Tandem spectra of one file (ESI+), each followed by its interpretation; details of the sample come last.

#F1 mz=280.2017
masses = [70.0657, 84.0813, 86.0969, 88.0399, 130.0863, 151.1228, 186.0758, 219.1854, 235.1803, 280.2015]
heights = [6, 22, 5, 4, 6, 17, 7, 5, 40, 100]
Ion formula probably C15H26N3O2+. (p = 0.61). Eluted at 0.4 min.
Annotated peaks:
- m/z 70.0657 C4H8N+
- m/z 84.0813 C5H10N+ loss of C10H16N2O2
- m/z 86.0969 C5H12N+ loss of C10H14N2O2
- m/z 88.0399 C3H6NO2+ loss of C12H20N2
- m/z 130.0863 C6H12NO2+ loss of C9H14N2
- m/z 151.1228 C9H15N2+ loss of C6H11NO2
- m/z 219.1854 C14H23N2+ loss of CH3NO2
- m/z 235.1803 C14H23N2O+ loss of CH3NO
- m/z 280.2015 precursor

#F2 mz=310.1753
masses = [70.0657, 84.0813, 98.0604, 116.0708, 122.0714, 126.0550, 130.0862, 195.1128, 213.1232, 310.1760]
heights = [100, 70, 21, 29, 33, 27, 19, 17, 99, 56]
[M+H]+ of C15H23N3O4; probably Pro-Pro-Pro, O=C(O)C1CCCN1C(=O)C1CCCN1C(=O)C1CCCN1 or a near isomer. Likely class: Polypeptides. (p = 0.75). Eluted at 0.4 min.
Structure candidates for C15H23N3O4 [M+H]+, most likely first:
- Pro-Pro-Pro, O=C(O)C1CCCN1C(=O)C1CCCN1C(=O)C1CCCN1 0.75
- something else 0.25
Annotated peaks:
- m/z 70.0657 C4H8N+
- m/z 84.0813 C5H10N+
- m/z 98.0604 C5H8NO+
- m/z 116.0708 C5H10NO2+ loss of C10H14N2O2
- m/z 122.0714 C6H8N3+ loss of C9H16O4
- m/z 126.0550 C6H8NO2+ loss of C9H16N2O2
- m/z 130.0862 C6H12NO2+ loss of C9H12N2O2
- m/z 195.1128 C10H15N2O2+ loss of C5H9NO2
- m/z 213.1232 C10H17N2O3+ loss of C5H7NO
- m/z 310.1760 precursor

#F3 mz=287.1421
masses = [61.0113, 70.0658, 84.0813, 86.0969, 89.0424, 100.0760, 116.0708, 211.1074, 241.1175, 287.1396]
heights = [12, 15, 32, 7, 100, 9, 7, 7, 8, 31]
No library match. Formula candidates: C13H23N2O3S+ 0.64. The first would be C13H22N2O3S as [M+H]+. If C13H23N2O3S+: main product ions: 211.1074 C10H15N2O3+, 116.0708 C5H10NO2+, 100.0760 C5H10NO+, 89.0424 C4H9S+, 86.0969 C5H12N+, 84.0813 C5H10N+, 70.0658 C4H8N+, 61.0113 C2H5S+. Eluted at 0.4 min.

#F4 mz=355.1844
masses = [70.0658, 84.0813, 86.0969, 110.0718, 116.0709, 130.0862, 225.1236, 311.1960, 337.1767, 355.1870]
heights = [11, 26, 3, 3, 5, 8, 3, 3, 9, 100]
Likely formula C17H26N2O6 ([M+H]+, ion C17H27N2O6+). Likely class: Carboxylic acids and derivatives. (p = 0.76). Eluted at 0.5 min.
Annotated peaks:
- m/z 70.0658 C4H8N+
- m/z 84.0813 C5H10N+
- m/z 86.0969 C5H12N+
- m/z 116.0709 C5H10NO2+
- m/z 130.0862 C6H12NO2+
- m/z 225.1236 C11H17N2O3+ loss of C6H10O3
- m/z 311.1960 C16H27N2O4+ loss of CO2
- m/z 337.1767 C17H25N2O5+ loss of H2O
- m/z 355.1870 precursor

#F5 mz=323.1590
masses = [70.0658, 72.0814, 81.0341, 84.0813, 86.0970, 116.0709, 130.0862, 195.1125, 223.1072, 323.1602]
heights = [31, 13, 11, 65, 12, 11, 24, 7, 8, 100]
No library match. Formula candidates: C16H23N2O5+ 0.81. The first would be C16H22N2O5 as [M+H]+. If C16H23N2O5+: assigned ions: 223.1072 C11H15N2O3+, 195.1125 C10H15N2O2+, 130.0862 C6H12NO2+, 116.0709 C5H10NO2+, 86.0970 C5H12N+, 84.0813 C5H10N+, 81.0341 C5H5O+, 72.0814 C4H10N+, 70.0658 C4H8N+. Eluted at 0.5 min.

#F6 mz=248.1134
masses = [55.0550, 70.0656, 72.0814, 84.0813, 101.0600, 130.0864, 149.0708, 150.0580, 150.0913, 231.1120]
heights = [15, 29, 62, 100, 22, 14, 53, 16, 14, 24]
Likely formula C10H17NO6 ([M+H]+, ion C10H18NO6+). This scan alone may not settle the call. (p = 0.75). Eluted at 0.5 min.
Annotated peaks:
- m/z 55.0550 C4H7+ loss of C6H11NO6
- m/z 70.0656 C4H8N+ loss of C6H10O6
- m/z 72.0814 C4H10N+ loss of C6H8O6
- m/z 84.0813 C5H10N+ loss of C5H8O6
- m/z 101.0600 C5H9O2+ loss of C5H9NO4
- m/z 130.0864 C6H12NO2+ loss of C4H6O4
- m/z 150.0913 C9H12NO+ loss of CH6O5

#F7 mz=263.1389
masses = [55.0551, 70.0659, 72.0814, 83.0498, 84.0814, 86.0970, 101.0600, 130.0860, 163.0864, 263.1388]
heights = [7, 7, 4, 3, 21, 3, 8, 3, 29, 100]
Ion formula C14H19N2O3+; adduct and structure open. This scan alone may not settle the call. (p = 0.94). Eluted at 0.6 min.
Annotated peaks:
- m/z 55.0551 C4H7+
- m/z 70.0659 C4H8N+ loss of C10H11NO3
- m/z 72.0814 C4H10N+ loss of C10H9NO3
- m/z 83.0498 C5H7O+ loss of C9H12N2O2
- m/z 84.0814 C5H10N+ loss of C9H9NO3
- m/z 86.0970 C5H12N+ loss of C9H7NO3
- m/z 101.0600 C5H9O2+ loss of C9H10N2O
- m/z 130.0860 C6H12NO2+ loss of C8H7NO
- m/z 163.0864 C9H11N2O+ loss of C5H8O2
- m/z 263.1388 precursor

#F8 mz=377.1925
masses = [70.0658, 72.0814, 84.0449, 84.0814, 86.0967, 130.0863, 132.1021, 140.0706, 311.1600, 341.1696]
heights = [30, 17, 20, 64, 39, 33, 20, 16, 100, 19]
Ion formula probably C16H29N2O8+. This scan alone may not settle the call. (p = 0.69). Eluted at 0.6 min.
Annotated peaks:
- m/z 70.0658 C4H8N+
- m/z 72.0814 C4H10N+
- m/z 84.0449 C4H6NO+
- m/z 84.0814 C5H10N+
- m/z 86.0967 C5H12N+
- m/z 130.0863 C6H12NO2+
- m/z 132.1021 C6H14NO2+
- m/z 140.0706 C7H10NO2+
- m/z 311.1600 C15H23N2O5+ loss of CH6O3

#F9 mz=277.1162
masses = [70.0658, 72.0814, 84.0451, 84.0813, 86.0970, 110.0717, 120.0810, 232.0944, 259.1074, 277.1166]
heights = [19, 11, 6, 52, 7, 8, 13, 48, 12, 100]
Likely formula C12H18N2O4 ([M+Na]+, ion C12H18N2NaO4+). Likely class: Carboxylic acids and derivatives. This scan alone may not settle the call. (p = 0.82). Eluted at 0.6 min.
Annotated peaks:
- m/z 70.0658 C4H8N+
- m/z 72.0814 C4H10N+
- m/z 84.0451 C4H6NO+ loss of C8H12NNaO3
- m/z 84.0813 C5H10N+ loss of C7H8NNaO4
- m/z 86.0970 C5H12N+ loss of C7H6NNaO4
- m/z 120.0810 C8H10N+ loss of C4H8NNaO4
- m/z 232.0944 C11H15NNaO3+ loss of CH3NO
- m/z 277.1166 precursor

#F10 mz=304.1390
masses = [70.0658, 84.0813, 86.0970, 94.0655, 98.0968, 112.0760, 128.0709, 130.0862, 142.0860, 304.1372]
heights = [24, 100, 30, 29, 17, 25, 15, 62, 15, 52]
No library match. Formula candidates: C13H22NO7+ 0.82. Neutral losses: C6H10O5 to 142.0860. By mass alone: 130.0862 C6H12NO2+, 128.0709 C6H10NO2+, 112.0760 C6H10NO+, 98.0968 C6H12N+, 94.0655 C6H8N+, 86.0970 C5H12N+, 84.0813 C5H10N+, 70.0658 C4H8N+. Commonly read as 86.0970 (leucine or isoleucine immonium), 84.0813 (lysine or pipecolate immonium), 70.0658 (proline immonium), though other structures fit. Eluted at 0.7 min.

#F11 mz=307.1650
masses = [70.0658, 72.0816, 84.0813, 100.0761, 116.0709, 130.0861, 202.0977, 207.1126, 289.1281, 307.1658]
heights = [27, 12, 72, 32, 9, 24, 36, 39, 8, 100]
Ion formula probably C16H23N2O4+. This scan alone may not settle the call. (p = 0.81). Eluted at 0.7 min.
Annotated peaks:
- m/z 70.0658 C4H8N+
- m/z 72.0816 C4H10N+
- m/z 84.0813 C5H10N+
- m/z 100.0761 C5H10NO+
- m/z 116.0709 C5H10NO2+ loss of C11H13NO2
- m/z 130.0861 C6H12NO2+ loss of C10H11NO2
- m/z 207.1126 C11H15N2O2+ loss of C5H8O2
- m/z 307.1658 precursor

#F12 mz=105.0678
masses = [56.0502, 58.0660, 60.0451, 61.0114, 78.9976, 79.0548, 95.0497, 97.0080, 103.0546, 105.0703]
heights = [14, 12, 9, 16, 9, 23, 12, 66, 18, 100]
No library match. Formula: undetermined. By mass alone: 60.0451 C2H6NO+, 56.0502 C3H6N+. Eluted at 0.7 min.

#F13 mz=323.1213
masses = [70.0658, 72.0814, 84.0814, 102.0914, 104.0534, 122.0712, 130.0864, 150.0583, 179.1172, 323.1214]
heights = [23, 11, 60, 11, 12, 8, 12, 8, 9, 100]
Ion formula probably C13H20N2NaO6+. Another ion of the same compound would help confirm this. (p = 0.68). Eluted at 0.7 min.
Annotated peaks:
- m/z 70.0658 C4H8N+
- m/z 72.0814 C4H10N+
- m/z 84.0814 C5H10N+
- m/z 102.0914 C5H12NO+
- m/z 130.0864 C6H12NO2+ loss of C7H8NNaO4
- m/z 179.1172 C10H15N2O+ loss of C3H5NaO5
- m/z 323.1214 precursor

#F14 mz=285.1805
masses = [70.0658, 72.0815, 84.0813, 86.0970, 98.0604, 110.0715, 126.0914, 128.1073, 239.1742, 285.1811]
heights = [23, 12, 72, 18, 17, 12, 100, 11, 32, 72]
Likely formula C14H24N2O4 ([M+H]+, ion C14H25N2O4+). Likely class: Carboxylic acids and derivatives. (p = 0.84). Eluted at 0.8 min.
Structure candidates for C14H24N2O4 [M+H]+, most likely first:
- CCC(C)C(NC(=O)C1CCCN(C(C)=O)C1)C(=O)O 0.15
- something else 0.85
Annotated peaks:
- m/z 70.0658 C4H8N+
- m/z 72.0815 C4H10N+
- m/z 84.0813 C5H10N+
- m/z 86.0970 C5H12N+ loss of C9H13NO4
- m/z 98.0604 C5H8NO+ loss of C9H17NO3
- m/z 126.0914 C7H12NO+ loss of C7H13NO3
- m/z 128.1073 C7H14NO+ loss of C7H11NO3
- m/z 285.1811 precursor

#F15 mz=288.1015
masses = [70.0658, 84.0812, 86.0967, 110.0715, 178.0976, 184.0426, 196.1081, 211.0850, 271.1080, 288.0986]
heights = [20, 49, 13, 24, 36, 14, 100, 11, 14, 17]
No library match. Formula candidates: C11H18N3O4S+ 0.09. By mass alone: 110.0715 C5H8N3+, 86.0967 C5H12N+, 84.0812 C5H10N+, 70.0658 C4H8N+. Commonly read as 110.0715 (histidine immonium), 84.0812 (lysine or pipecolate immonium), 70.0658 (proline immonium), though other structures fit. Eluted at 0.8 min.

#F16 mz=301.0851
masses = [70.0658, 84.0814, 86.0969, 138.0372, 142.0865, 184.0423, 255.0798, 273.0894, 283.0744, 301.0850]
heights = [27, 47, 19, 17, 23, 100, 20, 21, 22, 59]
Likely formula C12H16N2O5S ([M+H]+, ion C12H17N2O5S+). (p = 0.75). Eluted at 0.8 min.
Annotated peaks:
- m/z 70.0658 C4H8N+
- m/z 84.0814 C5H10N+
- m/z 86.0969 C5H12N+
- m/z 138.0372 C7H8NS+ loss of C5H9NO5
- m/z 142.0865 C7H12NO2+ loss of C5H5NO3S
- m/z 184.0423 C8H10NO2S+ loss of C4H7NO3
- m/z 255.0798 C11H15N2O3S+ loss of CH2O2
- m/z 283.0744 C12H15N2O4S+ loss of H2O
- m/z 301.0850 precursor

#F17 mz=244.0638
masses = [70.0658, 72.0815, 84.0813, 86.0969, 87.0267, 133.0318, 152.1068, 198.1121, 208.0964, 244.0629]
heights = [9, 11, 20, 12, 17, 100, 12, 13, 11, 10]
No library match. Formula candidates: C10H14NO4S+ 0.59. The first would be C10H13NO4S as [M+H]+. If C10H14NO4S+: fragments: 152.1068 C9H14NO+, 133.0318 C5H9O2S+, 87.0267 C4H7S+, 84.0813 C5H10N+, 72.0815 C4H10N+, 70.0658 C4H8N+. Eluted at 0.9 min.

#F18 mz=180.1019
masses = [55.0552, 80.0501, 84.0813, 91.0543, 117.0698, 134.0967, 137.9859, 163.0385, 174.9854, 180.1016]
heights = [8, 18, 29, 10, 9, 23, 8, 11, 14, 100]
Likely formula C10H13NO2 ([M+H]+, ion C10H14NO2+). (p = 0.79). Eluted at 0.9 min.
Structure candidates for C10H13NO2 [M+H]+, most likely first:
- CC(N)(Cc1ccccc1)C(=O)O 0.17
- Homophenylalanine, NC(CCc1ccccc1)C(=O)O 0.07
- furan-3-yl(piperidin-2-yl)methanone, O=C(c1ccoc1)C1CCCCN1 0.05
- fusaric acid, CCCCc1ccc(C(=O)O)nc1 0.04
- something else 0.67
Annotated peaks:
- m/z 55.0552 C4H7+ loss of C6H7NO2
- m/z 80.0501 C5H6N+ loss of C5H8O2
- m/z 84.0813 C5H10N+ loss of C5H4O2
- m/z 91.0543 C7H7+ loss of C3H7NO2
- m/z 117.0698 C9H9+ loss of CH5NO2
- m/z 134.0967 C9H12N+ loss of CH2O2
- m/z 180.1016 precursor

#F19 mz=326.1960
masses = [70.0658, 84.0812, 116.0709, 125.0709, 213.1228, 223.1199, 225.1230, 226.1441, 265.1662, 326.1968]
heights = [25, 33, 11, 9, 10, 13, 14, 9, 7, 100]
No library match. Formula: undetermined. By mass alone: 125.0709 C6H9N2O+, 116.0709 C5H10NO2+, 84.0812 C5H10N+, 70.0658 C4H8N+. Commonly read as 84.0812 (lysine or pipecolate immonium), 70.0658 (proline immonium), though other structures fit. Eluted at 1.0 min.

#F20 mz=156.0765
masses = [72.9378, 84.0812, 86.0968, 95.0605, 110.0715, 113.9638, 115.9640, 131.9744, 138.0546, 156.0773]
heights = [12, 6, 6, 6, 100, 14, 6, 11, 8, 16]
[M+H]+ of C6H9N3O2; probably histidine, NC(Cc1c[nH]cn1)C(=O)O or a near isomer. Likely class: Carboxylic acids and derivatives. (p = 0.81). Eluted at 1.0 min.
Structure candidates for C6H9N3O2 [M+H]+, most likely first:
- histidine, NC(Cc1c[nH]cn1)C(=O)O 0.45
- something else 0.55
Annotated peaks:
- m/z 84.0812 C5H10N+ loss of CN2O2
- m/z 95.0605 C5H7N2+ loss of CH3NO2
- m/z 110.0715 C5H8N3+ loss of CH2O2
- m/z 156.0773 precursor

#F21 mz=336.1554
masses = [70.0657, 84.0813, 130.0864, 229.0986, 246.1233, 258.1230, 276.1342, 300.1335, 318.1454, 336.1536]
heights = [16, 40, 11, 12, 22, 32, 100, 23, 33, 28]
Likely formula C16H21N3O5 ([M+H]+, ion C16H22N3O5+). This scan alone may not settle the call. (p = 0.87). Eluted at 1.0 min.
Annotated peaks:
- m/z 70.0657 C4H8N+
- m/z 84.0813 C5H10N+
- m/z 130.0864 C6H12NO2+
- m/z 246.1233 C13H16N3O2+ loss of C3H6O3
- m/z 276.1342 C14H18N3O3+ loss of C2H4O2
- m/z 300.1335 C16H18N3O3+ loss of 2 H2O
- m/z 318.1454 C16H20N3O4+ loss of H2O
- m/z 336.1536 precursor

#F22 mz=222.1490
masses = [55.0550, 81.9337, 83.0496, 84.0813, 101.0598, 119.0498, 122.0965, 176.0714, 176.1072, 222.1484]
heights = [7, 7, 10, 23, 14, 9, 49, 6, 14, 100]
Ion formula probably C13H20NO2+. (p = 0.61). Eluted at 1.0 min.
Annotated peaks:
- m/z 55.0550 C4H7+ loss of C9H13NO2
- m/z 83.0496 C5H7O+ loss of C8H13NO
- m/z 84.0813 C5H10N+ loss of C8H10O2
- m/z 101.0598 C5H9O2+ loss of C8H11N
- m/z 119.0498 C8H7O+ loss of C5H13NO
- m/z 122.0965 C8H12N+ loss of C5H8O2
- m/z 176.1072 C11H14NO+ loss of C2H6O
- m/z 222.1484 precursor

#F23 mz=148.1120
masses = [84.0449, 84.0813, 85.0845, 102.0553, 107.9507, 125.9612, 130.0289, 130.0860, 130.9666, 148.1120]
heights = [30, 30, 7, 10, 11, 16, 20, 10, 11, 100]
Ion formula probably C10H14N+. This spectrum alone may not be enough to confirm it. Eluted at 1.0 min.

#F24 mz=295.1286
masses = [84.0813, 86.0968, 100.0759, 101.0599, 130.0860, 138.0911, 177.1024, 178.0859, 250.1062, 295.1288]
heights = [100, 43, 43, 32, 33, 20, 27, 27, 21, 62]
Likely formula C14H18N2O5 ([M+H]+, ion C14H19N2O5+). Likely class: Carboxylic acids and derivatives. (p = 0.87). Eluted at 1.1 min.
Annotated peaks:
- m/z 84.0813 C5H10N+
- m/z 86.0968 C5H12N+
- m/z 100.0759 C5H10NO+ loss of C9H9NO4
- m/z 101.0599 C5H9O2+ loss of C9H10N2O3
- m/z 130.0860 C6H12NO2+ loss of C8H7NO3
- m/z 138.0911 C8H12NO+ loss of C6H7NO4
- m/z 177.1024 C10H13N2O+ loss of C4H6O4
- m/z 178.0859 C10H12NO2+ loss of C4H7NO3
- m/z 295.1288 precursor

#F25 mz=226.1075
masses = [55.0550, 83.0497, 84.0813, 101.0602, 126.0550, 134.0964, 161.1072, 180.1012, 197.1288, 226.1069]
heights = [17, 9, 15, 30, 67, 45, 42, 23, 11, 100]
Likely formula C11H15NO4 ([M+H]+, ion C11H16NO4+). (p = 0.79). Eluted at 1.1 min.
Structure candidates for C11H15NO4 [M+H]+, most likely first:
- 5-(3-hydroxy-2-methyl-4-oxo-1-pyridinyl)pentanoic acid, Cc1c(O)c(=O)ccn1CCCCC(=O)O 0.16
- something else 0.84
Annotated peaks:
- m/z 55.0550 C4H7+ loss of C7H9NO4
- m/z 83.0497 C5H7O+ loss of C6H9NO3
- m/z 84.0813 C5H10N+ loss of C6H6O4
- m/z 101.0602 C5H9O2+ loss of C6H7NO2
- m/z 126.0550 C6H8NO2+ loss of C5H8O2
- m/z 134.0964 C9H12N+ loss of C2H4O4
- m/z 180.1012 C10H14NO2+ loss of CH2O2
- m/z 226.1069 precursor

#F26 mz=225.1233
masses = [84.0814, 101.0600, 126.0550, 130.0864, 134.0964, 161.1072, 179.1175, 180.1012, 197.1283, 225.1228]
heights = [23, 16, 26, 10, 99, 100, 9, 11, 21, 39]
[M+H]+ of C11H16N2O3; best candidate, uncertain: 2-amino-6-(2-formylpyrrol-1-yl)hexanoic acid, NC(CCCCn1cccc1C=O)C(=O)O. Likely class: Carboxylic acids and derivatives. (p = 0.50). Eluted at 1.1 min.
Structure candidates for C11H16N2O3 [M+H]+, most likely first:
- 2-amino-6-(2-formylpyrrol-1-yl)hexanoic acid, NC(CCCCn1cccc1C=O)C(=O)O 0.50
- something else 0.50
Annotated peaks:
- m/z 84.0814 C5H10N+ loss of C6H7NO3
- m/z 101.0600 C5H9O2+ loss of C6H8N2O
- m/z 126.0550 C6H8NO2+ loss of C5H9NO
- m/z 130.0864 C6H12NO2+ loss of C5H5NO
- m/z 134.0964 C9H12N+ loss of C2H5NO3
- m/z 161.1072 C10H13N2+ loss of CH2O2 + H2O
- m/z 179.1175 C10H15N2O+ loss of CH2O2
- m/z 197.1283 C10H17N2O2+ loss of CO
- m/z 225.1228 precursor

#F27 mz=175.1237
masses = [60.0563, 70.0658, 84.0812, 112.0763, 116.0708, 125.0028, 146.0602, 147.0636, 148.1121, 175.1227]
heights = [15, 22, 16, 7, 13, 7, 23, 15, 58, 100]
Likely formula C11H14N2 ([M+H]+, ion C11H15N2+). (p = 0.86). Eluted at 1.1 min.
Annotated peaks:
- m/z 70.0658 C4H8N+ loss of C7H7N
- m/z 84.0812 C5H10N+ loss of C6H5N
- m/z 148.1121 C10H14N+ loss of HCN
- m/z 175.1227 precursor

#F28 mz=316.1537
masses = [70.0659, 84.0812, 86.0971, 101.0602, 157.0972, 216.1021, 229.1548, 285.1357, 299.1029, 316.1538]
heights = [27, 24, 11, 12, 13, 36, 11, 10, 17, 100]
Ion formula C18H22NO4+; adduct and structure open. This scan alone may not settle the call. (p = 0.96). Eluted at 1.2 min.
Annotated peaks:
- m/z 70.0659 C4H8N+
- m/z 84.0812 C5H10N+
- m/z 86.0971 C5H12N+
- m/z 101.0602 C5H9O2+
- m/z 216.1021 C13H14NO2+ loss of C5H8O2
- m/z 285.1357 C17H19NO3+•
- m/z 316.1538 precursor

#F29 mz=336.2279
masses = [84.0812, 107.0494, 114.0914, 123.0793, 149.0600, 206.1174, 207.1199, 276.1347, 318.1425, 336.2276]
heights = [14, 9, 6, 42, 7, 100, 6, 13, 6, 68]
Ion formula probably C18H30N3O3+. (p = 0.57). Eluted at 1.2 min.
Structure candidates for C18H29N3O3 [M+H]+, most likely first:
- CC(=O)NCCCCNCCCNC(=O)CCc1ccc(O)cc1 (in silico) 0.17
- something else 0.83
Annotated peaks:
- m/z 84.0812 C5H10N+
- m/z 107.0494 C7H7O+
- m/z 114.0914 C6H12NO+
- m/z 123.0793 C6H9N3+•
- m/z 149.0600 C9H9O2+ loss of C9H21N3O
- m/z 206.1174 C12H16NO2+ loss of C6H14N2O
- m/z 336.2276 precursor

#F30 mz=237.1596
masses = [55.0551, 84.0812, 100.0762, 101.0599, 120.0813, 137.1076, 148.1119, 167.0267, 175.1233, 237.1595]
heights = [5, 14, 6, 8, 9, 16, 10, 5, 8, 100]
Ion formula probably C13H21N2O2+. (p = 0.59). Eluted at 1.3 min.
Annotated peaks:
- m/z 55.0551 C4H7+ loss of C9H14N2O2
- m/z 84.0812 C5H10N+ loss of C8H11NO2
- m/z 100.0762 C5H10NO+ loss of C8H11NO
- m/z 101.0599 C5H9O2+ loss of C8H12N2
- m/z 120.0813 C8H10N+ loss of C5H11NO2
- m/z 137.1076 C8H13N2+ loss of C5H8O2
- m/z 148.1119 C10H14N+ loss of C3H7NO2
- m/z 175.1233 C11H15N2+ loss of C2H6O2
- m/z 237.1595 precursor

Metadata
Organism or sample type: Rattus norvegicus
Instrument: Q Exactive
Study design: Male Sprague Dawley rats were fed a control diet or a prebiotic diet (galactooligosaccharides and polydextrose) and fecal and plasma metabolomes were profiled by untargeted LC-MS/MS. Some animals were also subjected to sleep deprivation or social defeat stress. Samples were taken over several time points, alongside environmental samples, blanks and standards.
Run details: extract: methanol-water methanol-water (1:1); material: feces; latitude and longitude as deposited: 42.06 N, 87.67 W; treatment: prebiotic diet (GOS and polydextrose); strain: Sprague Dawley; method: C18 reverse phase, positive mode, Q Exactive; time: time point 1
Project: ONR Primary - Stool and Plasma
Repository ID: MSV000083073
